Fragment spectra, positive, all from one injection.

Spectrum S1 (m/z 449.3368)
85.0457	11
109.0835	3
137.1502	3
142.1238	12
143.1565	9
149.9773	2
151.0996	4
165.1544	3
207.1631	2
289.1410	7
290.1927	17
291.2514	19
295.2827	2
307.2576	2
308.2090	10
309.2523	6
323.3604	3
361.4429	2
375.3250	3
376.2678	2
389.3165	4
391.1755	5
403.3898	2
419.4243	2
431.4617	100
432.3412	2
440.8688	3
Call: Ion formula probably C26H45N2O4+. This scan alone may not settle the call. Much of the strong signal is not assigned to this ion. It comes off at 3751 s.

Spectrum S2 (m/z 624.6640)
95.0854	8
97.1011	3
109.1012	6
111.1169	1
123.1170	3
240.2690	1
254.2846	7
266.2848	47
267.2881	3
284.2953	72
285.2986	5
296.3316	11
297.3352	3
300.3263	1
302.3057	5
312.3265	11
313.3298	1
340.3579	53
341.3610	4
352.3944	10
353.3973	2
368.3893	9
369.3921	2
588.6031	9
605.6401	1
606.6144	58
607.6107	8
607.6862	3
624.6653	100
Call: Small ions: 109.1012 C8H13+, 95.0854 C7H11+. Formula: undetermined. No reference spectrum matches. It comes off at 3863 s.

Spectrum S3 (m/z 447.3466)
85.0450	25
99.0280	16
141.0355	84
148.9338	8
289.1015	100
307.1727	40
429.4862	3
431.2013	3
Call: Ion formula probably C28H47O4+. This scan alone may not settle the call. Much of the strong signal is not assigned to this ion. It comes off at 3613 s.

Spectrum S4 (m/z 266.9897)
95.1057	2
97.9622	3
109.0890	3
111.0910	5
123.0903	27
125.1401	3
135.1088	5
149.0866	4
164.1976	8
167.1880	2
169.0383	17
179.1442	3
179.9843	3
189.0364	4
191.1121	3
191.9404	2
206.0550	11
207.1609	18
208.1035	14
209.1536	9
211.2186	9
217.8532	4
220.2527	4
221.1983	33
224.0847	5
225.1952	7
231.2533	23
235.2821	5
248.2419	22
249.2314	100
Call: Likely inorganic or metal-containing ion. This scan alone may not settle the call. It comes off at 3792 s.

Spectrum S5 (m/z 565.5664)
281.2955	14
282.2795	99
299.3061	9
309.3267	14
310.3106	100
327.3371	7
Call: Tentatively N-[2-(hexadecanoylamino)ethyl]octadecanamide, CCCCCCCCCCCCCCCCCC(=O)NCCNC(=O)CCCCCCCCCCCCCCC or a related isomer (C36H72N2O2, [M+H]+). Likely class: Fatty Acyls. It comes off at 3614 s.
Possible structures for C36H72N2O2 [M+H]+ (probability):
- N-[2-(hexadecanoylamino)ethyl]octadecanamide, CCCCCCCCCCCCCCCCCC(=O)NCCNC(=O)CCCCCCCCCCCCCCC 47%
- none of these 53%
Peak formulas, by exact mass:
- 327.3371 = C20H43N2O+
- 310.3106 = C20H40NO+
- 309.3267 = C20H41N2+
- 299.3061 = C18H39N2O+
- 282.2795 = C18H36NO+
- 281.2955 = C18H37N2+

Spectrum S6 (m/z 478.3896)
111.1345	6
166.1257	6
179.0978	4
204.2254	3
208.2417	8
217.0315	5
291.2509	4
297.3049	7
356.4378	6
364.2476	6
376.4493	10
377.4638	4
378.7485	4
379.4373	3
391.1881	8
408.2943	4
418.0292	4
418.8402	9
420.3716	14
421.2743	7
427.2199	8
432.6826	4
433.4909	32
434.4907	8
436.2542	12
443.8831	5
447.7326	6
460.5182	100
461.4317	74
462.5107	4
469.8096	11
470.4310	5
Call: Ion formula probably C29H52NO4+. It comes off at 4015 s.

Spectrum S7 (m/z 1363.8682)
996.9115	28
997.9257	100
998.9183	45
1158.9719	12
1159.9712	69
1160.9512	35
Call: Tentatively CCCCCCCCCCCCCC=CC(O)C(COC1OC(CO)C(OC2OC(CO)C(OC3OC(CO)C(O)C(O)C3NC(C)=O)C(OC3OC(CO)C(O)C(O)C3O)C2O)C(O)C1O)NC(=O)CCCCCCCCCCCCCCCCCCCCCCC or a related isomer (C68H126N2O23, [M+Na]+). What was isolated is the M+2 isotope of that ion. It comes off at 3634 s.

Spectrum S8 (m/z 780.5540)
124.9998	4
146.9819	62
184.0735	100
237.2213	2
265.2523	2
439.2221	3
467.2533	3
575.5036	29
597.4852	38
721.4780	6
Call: Likely the lipid PC 36:5 (C44H78NO8P, [M+H]+). It comes off at 3227 s.
Peak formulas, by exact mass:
- 721.4780 = C41H70O8P+ (C3H9N lost)
- 575.5036 = C37H67O4+
- 184.0735 = C5H15NO4P+

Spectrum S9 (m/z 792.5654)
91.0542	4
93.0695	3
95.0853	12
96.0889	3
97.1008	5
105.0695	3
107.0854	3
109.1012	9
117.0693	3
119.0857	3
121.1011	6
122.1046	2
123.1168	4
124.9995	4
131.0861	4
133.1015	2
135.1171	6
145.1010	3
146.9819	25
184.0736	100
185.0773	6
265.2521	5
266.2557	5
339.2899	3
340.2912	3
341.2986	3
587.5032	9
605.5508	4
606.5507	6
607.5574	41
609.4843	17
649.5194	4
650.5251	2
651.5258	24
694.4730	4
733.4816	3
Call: Small ions: 135.1171 C10H15+, 121.1011 C9H13+, 109.1012 C8H13+, 95.0853 C7H11+. Formula: undetermined. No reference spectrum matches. It comes off at 3196 s.

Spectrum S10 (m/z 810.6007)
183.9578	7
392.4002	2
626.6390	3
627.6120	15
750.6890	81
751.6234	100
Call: Ion formula probably C46H85NO8P+. Much of the strong signal is not assigned to this ion. It comes off at 3933 s.

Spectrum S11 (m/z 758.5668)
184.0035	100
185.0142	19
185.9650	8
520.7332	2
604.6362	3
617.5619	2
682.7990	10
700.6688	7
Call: Ranked ion formulas (unconfirmed): C40H82NNaO8P+ (score 0.16, explains 57%); C42H81NO8P+ (score 0.14, explains 52%). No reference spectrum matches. It comes off at 3136 s.

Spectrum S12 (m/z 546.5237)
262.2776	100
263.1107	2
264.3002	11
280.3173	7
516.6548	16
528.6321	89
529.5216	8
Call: The ion is C36H68NO2+. This scan alone may not settle the call. Much of the strong signal is not assigned to this ion. It comes off at 3393 s.

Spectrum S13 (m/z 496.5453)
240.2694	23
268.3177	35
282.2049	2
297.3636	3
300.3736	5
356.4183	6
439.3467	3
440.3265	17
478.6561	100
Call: Ion formula probably C33H70NO+. It comes off at 4021 s.

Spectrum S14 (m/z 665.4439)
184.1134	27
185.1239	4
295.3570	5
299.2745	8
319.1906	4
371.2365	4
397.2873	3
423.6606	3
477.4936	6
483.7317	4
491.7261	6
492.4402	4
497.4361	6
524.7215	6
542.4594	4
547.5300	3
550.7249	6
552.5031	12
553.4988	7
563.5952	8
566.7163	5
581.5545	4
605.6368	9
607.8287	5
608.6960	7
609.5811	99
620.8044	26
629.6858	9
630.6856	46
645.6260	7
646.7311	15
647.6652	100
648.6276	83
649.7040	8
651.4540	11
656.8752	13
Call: Ion formula probably C39H58FN4O4+. This scan alone may not settle the call. Much of the strong signal is not assigned to this ion. It comes off at 3242 s.

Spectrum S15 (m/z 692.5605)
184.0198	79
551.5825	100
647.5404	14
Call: Likely inorganic or metal-containing ion. It comes off at 3369 s.

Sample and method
Source: Homo sapiens
Mass spectrometer: LTQ Orbitrap Velos
Method: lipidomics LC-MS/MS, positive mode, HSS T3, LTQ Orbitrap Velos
Material: primary lung fibroblasts
Time: 0 h
Treatment: mock infection (no virus)
Project: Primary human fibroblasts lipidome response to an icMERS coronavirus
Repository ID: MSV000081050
